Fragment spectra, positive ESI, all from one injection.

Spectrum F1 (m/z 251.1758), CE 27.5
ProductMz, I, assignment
57.0708, 14, C4H9+
59.0500, 42, C3H7O+
83.0862, 7, C6H11+
86.0971, 29, C5H12N+
87.0447, 18, C4H7O2+
87.0811, 8, C5H11O+
89.0604, 100, 
101.0967, 26, C6H13O+
107.0708, 10, 
117.0915, 7, C6H13O2+
130.0866, 9, C6H12NO2+
133.0863, 25, 
149.1176, 19, 
251.1759, 12, precursor
-> [M+H]+ of C14H22N2O2; best candidate, uncertain: Lidocaine-N-Oxide, CC[N+]([O-])(CC)CC(=O)Nc1c(C)cccc1C. This scan alone may not settle the call. The spectrum may be mixed. tR 0.9 min.
Chance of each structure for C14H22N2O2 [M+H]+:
Lidocaine-N-Oxide, CC[N+]([O-])(CC)CC(=O)Nc1c(C)cccc1C: 0.51
3-Hydroxylidocaine, CCN(CC)CC(=O)Nc1c(C)ccc(O)c1C: 0.04
something else: 0.45

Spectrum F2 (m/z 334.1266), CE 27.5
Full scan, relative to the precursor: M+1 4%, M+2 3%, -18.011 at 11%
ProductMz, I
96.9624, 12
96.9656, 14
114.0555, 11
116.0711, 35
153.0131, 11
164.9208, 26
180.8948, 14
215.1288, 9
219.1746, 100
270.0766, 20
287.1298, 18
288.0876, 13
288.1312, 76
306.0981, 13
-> Low-mass fragments fit 116.0711 C5H10NO2+, 114.0555 C5H8NO2+. No confident formula. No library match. tR 0.9 min.

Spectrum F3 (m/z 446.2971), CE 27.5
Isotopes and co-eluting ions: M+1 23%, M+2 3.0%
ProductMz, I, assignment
66.0039, 30, 
87.0448, 100, C4H7O2+
89.0240, 19, C3H5O3+
89.0604, 57, C4H9O2+
96.9643, 15, 
117.0551, 22, C5H9O3+
129.0551, 23, C6H9O3+
131.0707, 42, C6H11O3+
133.0863, 48, C6H13O3+
147.0654, 17, C6H11O4+
175.0968, 28, C8H15O4+
201.1127, 16, C10H17O4+
211.1333, 14, C12H19O3+
229.1439, 23, C12H21O4+
-> Tentative composition C19H44NO10+. Likely class: Organooxygen compounds. tR 0.9 min.
Chance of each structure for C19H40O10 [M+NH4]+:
nonaethylene glycol monomethyl ether, COCCOCCOCCOCCOCCOCCOCCOCCOCCO: 0.18
OCCOCCOCCOCCCOCCOCCOCCOCCOCCO (in silico): 0.03
something else: 0.79

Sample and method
Sample origin: Homo sapiens
Instrument: Thermo Q Exactive Orbitrap
Study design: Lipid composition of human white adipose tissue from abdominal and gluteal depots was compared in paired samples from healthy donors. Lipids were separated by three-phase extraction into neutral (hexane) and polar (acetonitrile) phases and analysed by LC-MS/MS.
Sample metadata: extract: hexane phase (neutral lipids); material: adipose tissue; clinical group: healthy; extraction phase: HEX; sample source: Abdominal WAT
Dataset: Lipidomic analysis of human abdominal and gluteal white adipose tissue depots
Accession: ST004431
